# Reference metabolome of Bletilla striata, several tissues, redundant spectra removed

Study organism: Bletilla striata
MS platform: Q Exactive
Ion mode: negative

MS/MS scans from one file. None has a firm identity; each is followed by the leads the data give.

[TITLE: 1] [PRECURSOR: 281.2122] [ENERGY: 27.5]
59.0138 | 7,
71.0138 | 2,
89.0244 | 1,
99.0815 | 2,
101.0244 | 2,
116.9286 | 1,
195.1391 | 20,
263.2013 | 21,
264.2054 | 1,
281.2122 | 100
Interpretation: The ion is C17H29O3-. Likely class: Fatty Acyls.

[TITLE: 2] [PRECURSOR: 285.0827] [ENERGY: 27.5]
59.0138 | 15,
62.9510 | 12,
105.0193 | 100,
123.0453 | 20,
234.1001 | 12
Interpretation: Assigned ions: 123.0453 C7H7O2-, 105.0193 C3H5O4-, 59.0138 C2H3O2-. Ion C9H17O10-, likely [M-H]- of C9H18O10; structure open.

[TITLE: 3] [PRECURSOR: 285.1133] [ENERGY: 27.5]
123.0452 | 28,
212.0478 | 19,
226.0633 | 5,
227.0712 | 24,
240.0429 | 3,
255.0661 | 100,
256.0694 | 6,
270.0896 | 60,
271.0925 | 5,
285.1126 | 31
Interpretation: Ion C17H17O4-, likely [M-H]- of C17H18O4; structure open.

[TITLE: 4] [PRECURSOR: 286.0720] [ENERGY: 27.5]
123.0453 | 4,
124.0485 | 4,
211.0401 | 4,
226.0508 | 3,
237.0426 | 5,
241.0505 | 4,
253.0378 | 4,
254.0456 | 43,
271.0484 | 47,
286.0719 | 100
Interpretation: Ion C15H12NO5-, likely [M-H]- of C15H13NO5; structure open.

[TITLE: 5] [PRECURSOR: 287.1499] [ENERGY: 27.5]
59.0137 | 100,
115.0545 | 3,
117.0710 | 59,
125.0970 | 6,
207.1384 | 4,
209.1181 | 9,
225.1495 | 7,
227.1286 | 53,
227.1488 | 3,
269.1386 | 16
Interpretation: Mass differences fit C2H4O2 to 227.1286. By mass alone: 59.0137 C2H3O2-.

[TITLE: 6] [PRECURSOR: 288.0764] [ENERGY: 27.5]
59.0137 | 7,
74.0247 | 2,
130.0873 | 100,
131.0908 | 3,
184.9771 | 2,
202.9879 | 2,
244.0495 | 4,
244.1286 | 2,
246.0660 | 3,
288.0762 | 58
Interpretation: Formula candidates: C8H18NO8S- 0.41. By mass alone: 130.0873 C6H12NO2-, 59.0137 C2H3O2-.

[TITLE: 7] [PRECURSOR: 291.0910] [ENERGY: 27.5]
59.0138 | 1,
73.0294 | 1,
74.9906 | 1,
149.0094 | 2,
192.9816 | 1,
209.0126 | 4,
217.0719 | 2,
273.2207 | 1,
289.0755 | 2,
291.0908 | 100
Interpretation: Formula candidates: C12H19O6S- 0.70. If right, neutral C12H20O6S, [M-H]-. Assuming C12H19O6S-: peaks explained: 209.0126 C6H9O6S-, 149.0094 C4H5O6-.

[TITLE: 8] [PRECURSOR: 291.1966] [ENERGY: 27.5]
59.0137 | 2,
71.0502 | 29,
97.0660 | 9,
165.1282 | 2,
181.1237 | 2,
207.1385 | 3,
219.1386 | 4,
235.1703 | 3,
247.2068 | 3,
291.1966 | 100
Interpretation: Probably FA 18:4;O, C18H28O3, as [M-H]-.

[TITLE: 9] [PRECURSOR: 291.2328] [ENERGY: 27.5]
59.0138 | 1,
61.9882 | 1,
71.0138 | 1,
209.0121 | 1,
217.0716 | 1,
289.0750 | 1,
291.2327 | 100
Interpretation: Ion formula probably C19H31O2-.

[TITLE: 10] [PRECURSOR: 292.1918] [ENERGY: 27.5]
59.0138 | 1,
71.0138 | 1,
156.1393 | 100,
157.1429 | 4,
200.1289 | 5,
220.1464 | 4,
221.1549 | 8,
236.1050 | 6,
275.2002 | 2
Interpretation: Likely Nonivamide, CCCCCCCCC(=O)NCc1ccc(O)c(OC)c1 (C17H27NO3, [M-H]-). Likely class: Phenols.
Chance of each structure for C17H27NO3 [M-H]-: Nonivamide, CCCCCCCCC(=O)NCc1ccc(O)c(OC)c1: 74% | Nordihydrocapsaicin, COc1cc(CNC(=O)CCCCCC(C)C)ccc1O: 16% | other: 10%

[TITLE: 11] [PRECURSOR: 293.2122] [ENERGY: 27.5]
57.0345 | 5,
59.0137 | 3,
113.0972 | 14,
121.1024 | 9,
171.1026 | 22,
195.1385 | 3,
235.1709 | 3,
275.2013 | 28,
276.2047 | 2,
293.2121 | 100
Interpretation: Peaks explained: 171.1026 C9H15O3-, 121.1024 C9H13-, 113.0972 C7H13O-. The ion is C18H29O3-. Likely class: Fatty Acyls.

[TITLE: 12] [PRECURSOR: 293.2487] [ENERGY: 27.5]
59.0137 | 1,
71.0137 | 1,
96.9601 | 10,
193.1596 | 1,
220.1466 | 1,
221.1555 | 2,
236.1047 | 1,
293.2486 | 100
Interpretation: Ion formula probably C19H33O2-.

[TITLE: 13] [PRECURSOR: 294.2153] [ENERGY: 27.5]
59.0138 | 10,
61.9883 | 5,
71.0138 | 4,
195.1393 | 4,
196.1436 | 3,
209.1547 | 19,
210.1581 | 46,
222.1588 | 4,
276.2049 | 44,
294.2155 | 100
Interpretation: Mass differences fit H2O to 276.2049. By mass alone: 71.0138 C3H3O2-, 59.0138 C2H3O2-.

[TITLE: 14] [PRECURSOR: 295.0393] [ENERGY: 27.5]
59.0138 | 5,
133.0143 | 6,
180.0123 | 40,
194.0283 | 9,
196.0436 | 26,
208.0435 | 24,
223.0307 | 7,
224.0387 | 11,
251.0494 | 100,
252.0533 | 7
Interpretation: Ion formula probably C12H11N2O5S-.

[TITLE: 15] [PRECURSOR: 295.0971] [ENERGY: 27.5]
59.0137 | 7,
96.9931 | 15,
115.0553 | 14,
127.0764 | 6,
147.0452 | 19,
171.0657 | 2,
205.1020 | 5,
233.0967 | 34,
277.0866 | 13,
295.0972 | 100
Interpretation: The ion is C18H15O4-.

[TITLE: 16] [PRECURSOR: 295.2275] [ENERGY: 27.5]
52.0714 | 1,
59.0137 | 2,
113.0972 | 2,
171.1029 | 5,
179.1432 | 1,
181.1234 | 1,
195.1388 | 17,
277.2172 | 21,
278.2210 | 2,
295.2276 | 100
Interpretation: Main product ions: 195.1388 C12H19O2-, 171.1029 C9H15O3-, 113.0972 C7H13O-, 59.0137 C2H3O2-. The ion is C18H31O3-. Likely class: Fatty Acyls.

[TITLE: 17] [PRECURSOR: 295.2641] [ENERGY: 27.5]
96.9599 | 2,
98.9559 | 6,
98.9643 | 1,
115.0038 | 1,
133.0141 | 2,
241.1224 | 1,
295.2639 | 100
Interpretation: Ion formula probably C19H35O2-.

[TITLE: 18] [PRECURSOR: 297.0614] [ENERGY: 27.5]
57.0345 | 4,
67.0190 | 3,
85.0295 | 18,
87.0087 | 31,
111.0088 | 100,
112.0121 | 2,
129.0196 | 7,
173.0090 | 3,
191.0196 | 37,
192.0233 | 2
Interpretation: Tentatively O=C(O)CC(O)(CC(=O)OCc1ccc(O)cc1)C(=O)O (C13H14O8, [M-H]-).
Chance of each structure for C13H14O8 [M-H]-: O=C(O)CC(O)(CC(=O)OCc1ccc(O)cc1)C(=O)O: 67% | O=C(O)CC(O)(CC(=O)OC(O)c1ccccc1)C(=O)O: 4% | other: 29%

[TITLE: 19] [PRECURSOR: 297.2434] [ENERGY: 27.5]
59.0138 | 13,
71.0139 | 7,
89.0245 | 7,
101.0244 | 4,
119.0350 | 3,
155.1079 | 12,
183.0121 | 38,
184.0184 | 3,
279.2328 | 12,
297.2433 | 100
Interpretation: Peaks explained: 155.1079 C9H15O2-, 59.0138 C2H3O2-. The ion is C18H33O3-.

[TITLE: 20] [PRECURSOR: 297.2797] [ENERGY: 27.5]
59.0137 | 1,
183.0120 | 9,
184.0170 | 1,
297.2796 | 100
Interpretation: Ion formula probably C19H37O2-.

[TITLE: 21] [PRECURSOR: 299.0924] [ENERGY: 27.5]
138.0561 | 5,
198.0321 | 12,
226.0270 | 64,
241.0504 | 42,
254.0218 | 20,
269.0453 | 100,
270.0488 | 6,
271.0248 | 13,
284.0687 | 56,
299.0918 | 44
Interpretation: The ion is C17H15O5-.

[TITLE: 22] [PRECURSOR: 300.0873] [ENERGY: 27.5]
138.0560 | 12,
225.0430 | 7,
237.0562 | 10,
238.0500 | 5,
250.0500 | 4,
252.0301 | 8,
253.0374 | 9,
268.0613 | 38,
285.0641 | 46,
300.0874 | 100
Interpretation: Main product ions: 237.0562 C15H9O3-, 138.0560 C7H8NO2-. Ion C16H14NO5-, likely [M-H]- of C16H15NO5; structure open.

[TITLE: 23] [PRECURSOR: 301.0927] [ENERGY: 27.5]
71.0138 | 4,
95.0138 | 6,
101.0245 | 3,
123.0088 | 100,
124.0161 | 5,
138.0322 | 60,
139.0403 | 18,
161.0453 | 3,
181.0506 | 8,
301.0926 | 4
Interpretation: Assigned ions: 181.0506 C9H9O4-, 139.0403 C7H7O3-, 95.0138 C5H3O2-, 71.0138 C3H3O2-. Tentatively Tachioside, COc1cc(OC2OC(CO)C(O)C(O)C2O)ccc1O or a related isomer (C13H18O8, [M-H]-). Likely class: Organooxygen compounds.
Chance of each structure for C13H18O8 [M-H]-: Tachioside, COc1cc(OC2OC(CO)C(O)C(O)C2O)ccc1O: 18% | Methoxybenzenediol + O-Hex, COc1cc(O)ccc1OC1OC(CO)C(O)C(O)C1O: 5% | other: 77%

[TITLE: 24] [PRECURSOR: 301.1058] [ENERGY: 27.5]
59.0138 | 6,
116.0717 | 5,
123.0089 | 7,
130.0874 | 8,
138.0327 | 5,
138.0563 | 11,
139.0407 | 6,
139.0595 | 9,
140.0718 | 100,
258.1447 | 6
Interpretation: By mass alone: 140.0718 C7H10NO2-, 139.0407 C7H7O3-, 138.0563 C7H8NO2-, 130.0874 C6H12NO2-, 116.0717 C5H10NO2-, 59.0138 C2H3O2-.

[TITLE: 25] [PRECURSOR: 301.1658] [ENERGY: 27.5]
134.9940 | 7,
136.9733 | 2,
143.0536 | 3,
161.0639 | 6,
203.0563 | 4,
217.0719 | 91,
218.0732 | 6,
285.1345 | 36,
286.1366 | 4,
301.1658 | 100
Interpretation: Formula candidates: C15H25O6- 0.88. If right, neutral C15H26O6, [M-H]-. Assuming C15H25O6-: fragment formulas: 285.1345 C14H21O6-, 217.0719 C9H13O6-.

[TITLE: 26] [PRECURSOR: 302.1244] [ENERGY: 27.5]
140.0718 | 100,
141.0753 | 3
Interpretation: Ion formula probably C13H20NO7-.

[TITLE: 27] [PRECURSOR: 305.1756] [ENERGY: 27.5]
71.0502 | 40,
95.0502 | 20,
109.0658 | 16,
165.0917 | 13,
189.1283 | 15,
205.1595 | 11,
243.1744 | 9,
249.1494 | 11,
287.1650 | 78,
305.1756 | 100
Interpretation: The ion is C18H25O4-.

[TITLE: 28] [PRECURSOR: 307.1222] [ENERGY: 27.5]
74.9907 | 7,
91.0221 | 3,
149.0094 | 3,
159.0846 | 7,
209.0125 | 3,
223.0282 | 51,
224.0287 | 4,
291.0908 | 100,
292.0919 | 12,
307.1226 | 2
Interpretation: Formula candidates: C16H20ClN2O2- 0.76. If right, neutral C16H21ClN2O2, [M-H]-. Assuming C16H20ClN2O2-: assigned ions: 291.0908 C15H16ClN2O2-, 223.0282 C10H8ClN2O2-.

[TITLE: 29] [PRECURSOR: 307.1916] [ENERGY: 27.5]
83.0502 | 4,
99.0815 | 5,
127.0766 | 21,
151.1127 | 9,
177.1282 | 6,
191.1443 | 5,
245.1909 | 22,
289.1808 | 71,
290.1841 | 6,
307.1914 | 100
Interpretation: Fragment formulas: 245.1909 C17H25O-, 127.0766 C7H11O2-. The ion is C18H27O4-.

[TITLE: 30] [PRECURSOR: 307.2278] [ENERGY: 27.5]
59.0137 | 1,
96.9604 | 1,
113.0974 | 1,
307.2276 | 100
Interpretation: Assigned ions: 113.0974 C7H13O-, 59.0137 C2H3O2-. Ion C19H31O3-, likely [M-H]- of C19H32O3; structure open.

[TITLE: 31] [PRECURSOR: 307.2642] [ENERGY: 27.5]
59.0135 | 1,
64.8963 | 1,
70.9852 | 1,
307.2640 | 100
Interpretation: Ion formula probably C20H35O2-.

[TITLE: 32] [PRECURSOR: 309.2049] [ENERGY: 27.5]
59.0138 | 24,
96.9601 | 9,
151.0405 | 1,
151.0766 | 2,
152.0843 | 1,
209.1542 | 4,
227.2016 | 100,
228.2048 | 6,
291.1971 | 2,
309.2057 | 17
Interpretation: By mass alone: 59.0138 C2H3O2-.

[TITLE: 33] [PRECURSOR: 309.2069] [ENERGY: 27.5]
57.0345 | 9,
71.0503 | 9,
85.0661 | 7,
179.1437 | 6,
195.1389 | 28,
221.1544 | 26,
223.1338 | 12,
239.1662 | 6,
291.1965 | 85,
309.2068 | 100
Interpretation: Assigned ions: 223.1338 C13H19O3-, 195.1389 C12H19O2-. The ion is C18H29O4-.

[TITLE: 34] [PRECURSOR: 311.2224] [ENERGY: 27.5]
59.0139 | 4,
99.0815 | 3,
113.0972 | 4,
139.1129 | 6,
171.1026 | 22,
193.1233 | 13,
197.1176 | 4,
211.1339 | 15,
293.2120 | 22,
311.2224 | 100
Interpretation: Assigned ions: 211.1339 C12H19O3-, 171.1026 C9H15O3-. The ion is C18H31O4-. Likely class: Fatty Acyls.
